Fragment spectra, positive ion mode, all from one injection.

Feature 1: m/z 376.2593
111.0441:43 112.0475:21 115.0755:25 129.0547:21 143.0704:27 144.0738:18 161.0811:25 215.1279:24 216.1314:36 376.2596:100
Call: Ion C21H34N3O3+, likely [M+H]+ of C21H33N3O3; structure open. Retention 9.5 min.

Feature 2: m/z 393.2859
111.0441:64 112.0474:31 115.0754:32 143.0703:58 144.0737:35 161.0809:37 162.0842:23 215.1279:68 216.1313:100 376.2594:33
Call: Best ion formula, uncertain: C21H37N4O3+. A better scan would help confirm this. Retention 9.5 min.

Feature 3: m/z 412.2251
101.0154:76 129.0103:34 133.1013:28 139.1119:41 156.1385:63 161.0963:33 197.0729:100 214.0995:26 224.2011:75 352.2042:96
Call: [M+H]+ of C22H34ClNO4; a weak lead is CC(=O)OC(CC=CCl)C(C)C(=O)C=CCCNC(=O)CCC=CC(C)(C)C or something close to it. Retention 10.2 min.
Fragment ions: m/z 101.0154 C5H6Cl+; m/z 129.0103 C6H6ClO+; m/z 133.1013 C10H13+; m/z 139.1119 C9H15O+; m/z 156.1385 C9H18NO+; m/z 161.0963 C11H13O+; m/z 197.0729 C11H14ClO+; m/z 214.0995 C11H17ClNO+; m/z 224.2011 C14H26NO+; m/z 352.2042 C20H31ClNO2+
Chance of each structure for C22H34ClNO4 [M+H]+: CC(=O)OC(CC=CCl)C(C)C(=O)C=CCCNC(=O)CCC=CC(C)(C)C (0.23); none of these (0.77)

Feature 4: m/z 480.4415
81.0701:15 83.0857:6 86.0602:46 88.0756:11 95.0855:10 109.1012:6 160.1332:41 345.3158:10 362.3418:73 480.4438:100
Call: Best ion formula, uncertain: C30H58NO3+. Retention 11.9 min.
Fragment ions: m/z 81.0701 C6H9+; m/z 83.0857 C6H11+; m/z 86.0602 C4H8NO+; m/z 88.0756 C4H10NO+; m/z 95.0855 C7H11+; m/z 109.1012 C8H13+; m/z 160.1332 C8H18NO2+; m/z 362.3418 C24H44NO+; m/z 480.4438 C30H58NO3+ (precursor)

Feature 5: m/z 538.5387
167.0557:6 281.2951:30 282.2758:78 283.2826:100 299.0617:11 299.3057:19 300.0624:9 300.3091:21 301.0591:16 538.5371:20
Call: Ion formula C34H69N2O2+; adduct and structure open. What was isolated is the M+1 isotope of that ion. Retention 12.9 min.

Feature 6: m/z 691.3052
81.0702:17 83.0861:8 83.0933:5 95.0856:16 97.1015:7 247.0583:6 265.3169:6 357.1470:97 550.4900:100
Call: Small ions: 97.1015 C7H13+, 95.0856 C7H11+, 81.0702 C6H9+. Formula: undetermined. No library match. Retention 13.1 min.

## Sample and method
Source given for the study: environmental samples
Acquired on: Q Exactive
Study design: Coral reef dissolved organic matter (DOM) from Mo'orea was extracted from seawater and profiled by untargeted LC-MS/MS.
Material: seawater DOM (PPL extract)
Method: Q Exactive LC-MS/MS, PPL extract
Setting: coral reef, Mo'orea
Title: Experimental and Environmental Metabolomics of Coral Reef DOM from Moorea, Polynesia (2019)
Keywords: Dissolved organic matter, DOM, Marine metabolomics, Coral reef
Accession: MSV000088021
